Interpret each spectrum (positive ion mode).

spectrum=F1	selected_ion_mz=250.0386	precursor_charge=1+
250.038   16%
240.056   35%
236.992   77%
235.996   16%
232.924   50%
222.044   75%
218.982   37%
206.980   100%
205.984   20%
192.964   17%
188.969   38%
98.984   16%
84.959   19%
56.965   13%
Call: Reads as inorganic or metal-containing ion. Estimated probability 0.65. Retention time: 203 s.

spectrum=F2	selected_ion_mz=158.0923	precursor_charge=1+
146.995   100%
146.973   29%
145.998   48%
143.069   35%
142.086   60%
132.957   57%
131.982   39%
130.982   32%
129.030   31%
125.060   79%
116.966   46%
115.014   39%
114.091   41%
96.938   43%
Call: No confident match or formula. Retention time: 252 s.

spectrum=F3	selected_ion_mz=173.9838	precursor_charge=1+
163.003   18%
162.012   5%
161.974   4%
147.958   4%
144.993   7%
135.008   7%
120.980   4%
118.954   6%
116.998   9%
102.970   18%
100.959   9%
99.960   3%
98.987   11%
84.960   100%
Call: Reads as inorganic or metal-containing ion. Estimated probability 0.80. Retention time: 297 s.

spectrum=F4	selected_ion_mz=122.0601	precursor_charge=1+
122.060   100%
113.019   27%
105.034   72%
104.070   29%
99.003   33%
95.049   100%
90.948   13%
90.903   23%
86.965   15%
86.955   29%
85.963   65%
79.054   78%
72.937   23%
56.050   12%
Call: Tentatively Benzamide, NC(=O)c1ccccc1 or a related isomer (C7H7NO, [M+H]+). Retention time: 108 s.

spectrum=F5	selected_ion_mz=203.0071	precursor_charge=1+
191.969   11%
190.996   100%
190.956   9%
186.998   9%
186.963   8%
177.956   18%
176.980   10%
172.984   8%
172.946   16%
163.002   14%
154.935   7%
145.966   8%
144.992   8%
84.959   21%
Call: Reads as inorganic or metal-containing ion. Estimated probability 0.80. Retention time: 110 s.

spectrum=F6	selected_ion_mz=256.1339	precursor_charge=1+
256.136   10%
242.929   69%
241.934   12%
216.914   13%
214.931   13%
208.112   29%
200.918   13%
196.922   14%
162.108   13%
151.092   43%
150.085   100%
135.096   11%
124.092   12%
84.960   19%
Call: Losses from the precursor: C5H8O4 to 124.092. Retention time: 266 s.

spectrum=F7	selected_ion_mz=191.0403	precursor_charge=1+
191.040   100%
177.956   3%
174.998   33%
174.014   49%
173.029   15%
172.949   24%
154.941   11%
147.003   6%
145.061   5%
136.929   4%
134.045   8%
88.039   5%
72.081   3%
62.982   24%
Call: Losses from the precursor: NH3 to 174.014, H2O to 173.029. Retention time: 37 s.

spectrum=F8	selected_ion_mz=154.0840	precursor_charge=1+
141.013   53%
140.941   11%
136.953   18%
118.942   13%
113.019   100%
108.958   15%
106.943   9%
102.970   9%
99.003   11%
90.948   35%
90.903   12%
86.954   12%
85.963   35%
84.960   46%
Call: Ion formula probably C6H13NNaO2+. Another ion of the same compound would help confirm this. Much of the strong signal is not assigned to this ion. Retention time: 176 s.

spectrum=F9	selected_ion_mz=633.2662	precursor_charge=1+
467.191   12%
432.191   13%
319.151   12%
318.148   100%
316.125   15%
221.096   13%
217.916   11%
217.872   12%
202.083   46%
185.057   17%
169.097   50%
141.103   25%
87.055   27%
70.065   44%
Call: No confident match or formula. Retention time: 280 s.

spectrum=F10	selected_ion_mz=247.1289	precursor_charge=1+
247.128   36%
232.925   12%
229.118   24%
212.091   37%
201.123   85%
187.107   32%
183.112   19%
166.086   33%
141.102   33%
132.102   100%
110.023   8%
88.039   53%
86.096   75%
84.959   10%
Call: Likely formula C10H18N2O5 ([M+H]+, ion C10H19N2O5+). Class: Carboxylic acids and derivatives. Estimated probability 0.96. Retention time: 236 s.
Peaks: 86.096: C5H12N+ | 88.039: C3H6NO2+ | 110.023: C5H4NO2+ | 132.102: C6H14NO2+ | 141.102: C7H13N2O+ | 166.086: C9H12NO2+ | 183.112: C9H15N2O2+ | 187.107: C8H15N2O3+ | 201.123: C9H17N2O3+ | 212.091: C10H14NO4+ | 229.118: C10H17N2O4+ | 247.128: C10H19N2O5+ (precursor)
Chance of each structure for C10H18N2O5 [M+H]+: 30% aspartylleucine, CC(C)CC(NC(=O)C(N)CC(=O)O)C(=O)O | 23% Asp-Ile, CCC(C)C(NC(=O)C(N)CC(=O)O)C(=O)O | 47% not listed

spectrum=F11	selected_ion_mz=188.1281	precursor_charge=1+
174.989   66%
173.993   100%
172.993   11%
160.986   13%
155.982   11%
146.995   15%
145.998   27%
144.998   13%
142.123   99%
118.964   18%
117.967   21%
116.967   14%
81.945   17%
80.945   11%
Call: Likely formula C9H17NO3 ([M+H]+, ion C9H18NO3+). Much of the strong signal is not assigned to this ion. Retention time: 183 s.

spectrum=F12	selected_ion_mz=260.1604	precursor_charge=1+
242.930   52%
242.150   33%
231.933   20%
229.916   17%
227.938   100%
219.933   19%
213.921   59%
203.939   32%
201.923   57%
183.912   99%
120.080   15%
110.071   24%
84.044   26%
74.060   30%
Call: Ion formula C11H22N3O4+; adduct and structure open. A better scan would help confirm this. Much of the strong signal is not assigned to this ion. Retention time: 226 s.

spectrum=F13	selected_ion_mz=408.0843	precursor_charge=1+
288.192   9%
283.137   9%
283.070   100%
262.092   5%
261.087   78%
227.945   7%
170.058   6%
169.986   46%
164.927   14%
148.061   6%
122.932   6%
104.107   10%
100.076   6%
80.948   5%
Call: Unknown. Retention time: 37 s.

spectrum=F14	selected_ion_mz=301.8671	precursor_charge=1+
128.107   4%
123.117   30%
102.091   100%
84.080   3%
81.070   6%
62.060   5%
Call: Unassigned. Retention time: 255 s.

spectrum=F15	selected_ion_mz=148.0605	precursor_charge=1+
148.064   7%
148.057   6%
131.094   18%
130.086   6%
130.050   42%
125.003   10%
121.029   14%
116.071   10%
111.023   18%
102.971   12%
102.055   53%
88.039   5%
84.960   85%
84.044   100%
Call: Likely glutamic acid, NC(CCC(=O)O)C(=O)O (C5H9NO4, [M+H]+). Class: Carboxylic acids and derivatives. Estimated probability 0.80. Retention time: 45 s.
Peaks: 84.044: C4H6NO+ | 88.039: C3H6NO2+ | 102.055: C4H8NO2+ | 130.050: C5H8NO3+
Chance of each structure for C5H9NO4 [M+H]+: 80% glutamic acid, NC(CCC(=O)O)C(=O)O | 20% not listed

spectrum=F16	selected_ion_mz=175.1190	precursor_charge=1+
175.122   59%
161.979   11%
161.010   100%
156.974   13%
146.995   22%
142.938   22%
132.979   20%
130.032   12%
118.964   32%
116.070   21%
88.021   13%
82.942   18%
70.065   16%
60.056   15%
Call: Not annotated. Retention time: 49 s.

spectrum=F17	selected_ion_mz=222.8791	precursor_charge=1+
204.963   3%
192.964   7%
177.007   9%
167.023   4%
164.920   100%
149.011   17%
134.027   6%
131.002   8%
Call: Reads as inorganic or metal-containing ion. Estimated probability 0.80. Retention time: 41 s.

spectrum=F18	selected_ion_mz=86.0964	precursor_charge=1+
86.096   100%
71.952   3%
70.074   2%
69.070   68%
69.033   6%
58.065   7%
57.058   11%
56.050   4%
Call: Likely formula C5H11N ([M+H]+, ion C5H12N+). Estimated probability 0.81. Retention time: 109 s.
Peaks: 56.050: C3H6N+ | 58.065: C3H8N+ | 69.070: C5H9+ | 86.096: C5H12N+ (precursor)

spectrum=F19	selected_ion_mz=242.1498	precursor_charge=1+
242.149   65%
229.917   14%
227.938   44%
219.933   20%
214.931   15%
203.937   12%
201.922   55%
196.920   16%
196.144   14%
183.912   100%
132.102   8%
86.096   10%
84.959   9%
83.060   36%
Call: Ion formula C11H20N3O3+; adduct and structure open. Another ion of the same compound would help confirm this. Much of the strong signal is not assigned to this ion. Retention time: 224 s.

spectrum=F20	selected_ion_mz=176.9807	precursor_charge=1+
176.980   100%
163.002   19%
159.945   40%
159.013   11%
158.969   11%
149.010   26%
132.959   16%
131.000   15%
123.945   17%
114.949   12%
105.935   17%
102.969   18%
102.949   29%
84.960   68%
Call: Reads as inorganic or metal-containing ion. Estimated probability 0.65. Retention time: 27 s.

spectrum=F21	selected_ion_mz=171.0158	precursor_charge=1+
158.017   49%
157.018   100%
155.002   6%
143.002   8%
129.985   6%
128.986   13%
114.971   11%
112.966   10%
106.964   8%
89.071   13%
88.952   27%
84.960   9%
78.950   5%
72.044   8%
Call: No annotation. Retention time: 224 s.

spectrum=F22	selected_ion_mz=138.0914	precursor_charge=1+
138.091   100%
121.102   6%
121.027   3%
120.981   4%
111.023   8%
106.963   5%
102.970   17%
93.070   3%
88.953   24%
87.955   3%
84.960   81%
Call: Ion formula probably C8H12NO+. Another ion of the same compound would help confirm this. Retention time: 216 s.

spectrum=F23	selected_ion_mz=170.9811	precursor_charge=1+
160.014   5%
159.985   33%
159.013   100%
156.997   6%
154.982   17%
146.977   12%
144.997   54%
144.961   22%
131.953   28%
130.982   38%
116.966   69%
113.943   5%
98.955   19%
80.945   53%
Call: Reads as inorganic or metal-containing ion. Estimated probability 0.80. Retention time: 2 s.

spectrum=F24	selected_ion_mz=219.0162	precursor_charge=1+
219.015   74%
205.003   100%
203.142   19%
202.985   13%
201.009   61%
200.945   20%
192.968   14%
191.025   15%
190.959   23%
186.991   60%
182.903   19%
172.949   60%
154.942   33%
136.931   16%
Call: Probably not a sample metabolite as such: iron adduct ion, FeC4H14NO4Na+. Estimated probability 0.86. Retention time: 136 s.

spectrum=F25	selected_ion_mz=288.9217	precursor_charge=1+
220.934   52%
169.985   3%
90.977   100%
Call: Reads as inorganic or metal-containing ion. Estimated probability 0.80. Retention time: 34 s.

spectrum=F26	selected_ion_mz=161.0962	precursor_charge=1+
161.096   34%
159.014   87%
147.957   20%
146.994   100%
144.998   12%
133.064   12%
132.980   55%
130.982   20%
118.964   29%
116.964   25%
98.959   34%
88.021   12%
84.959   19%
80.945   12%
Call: Ion formula probably C11H13O+. The call may need more than this one scan. Much of the strong signal is not assigned to this ion. Retention time: 99 s.

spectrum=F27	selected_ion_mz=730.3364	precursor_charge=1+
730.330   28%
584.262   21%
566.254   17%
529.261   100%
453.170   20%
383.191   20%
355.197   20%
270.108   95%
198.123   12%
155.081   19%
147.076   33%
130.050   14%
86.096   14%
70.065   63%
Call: No confident match or formula. Retention time: 299 s.

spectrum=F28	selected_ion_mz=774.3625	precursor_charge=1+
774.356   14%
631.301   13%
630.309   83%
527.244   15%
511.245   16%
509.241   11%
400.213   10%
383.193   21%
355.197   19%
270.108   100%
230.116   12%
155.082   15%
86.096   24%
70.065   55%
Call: Not annotated. Retention time: 336 s.

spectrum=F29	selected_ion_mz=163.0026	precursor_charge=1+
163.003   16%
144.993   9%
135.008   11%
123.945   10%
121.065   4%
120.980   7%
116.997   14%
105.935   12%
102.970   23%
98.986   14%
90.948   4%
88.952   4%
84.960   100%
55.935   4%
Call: Reads as inorganic or metal-containing ion. Estimated probability 0.80. Retention time: 119 s.

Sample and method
Sample origin: Mus musculus
Acquired on: Q Exactive HF
Material: pancreatic islets
Project: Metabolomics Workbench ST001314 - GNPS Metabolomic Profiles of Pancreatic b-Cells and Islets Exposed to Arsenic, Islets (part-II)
